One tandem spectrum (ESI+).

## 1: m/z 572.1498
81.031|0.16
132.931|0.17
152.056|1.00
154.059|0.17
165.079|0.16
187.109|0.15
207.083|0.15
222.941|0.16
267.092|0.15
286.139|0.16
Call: Ion formula probably C20H27N7O11P+. Estimated probability 0.58. Retention 2.7 min.
Candidates for C20H26N7O11P [M+H]+, with the chance of each: Cc1cn(C2CC(OP(=O)(O)OCC3OC(n4cnc5c(=O)[nH]c(N)nc54)CC3O)C(CO)O2)c(=O)[nH]c1=O, p=0.20; Cc1cn(C2CC(CO)C(OP(=O)(O)OCC3OC(n4cnc5c(=O)[nH]c(N)nc54)CC3O)O2)c(=O)[nH]c1=O, p=0.06; Cc1cn(C2CC(O)C(COP(=O)(O)OC3CC(n4cnc5c(=O)[nH]c(N)nc54)OC3CO)O2)c(=O)[nH]c1=O, p=0.06; not listed, p=0.68

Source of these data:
Organism or sample type: Homo sapiens sputum microbiota with fermented food microbes
MS platform: maXis
Material: cystic fibrosis sputum
Treatment: co-culture with fermented food FF12
Project: CF Sputum vs. Food
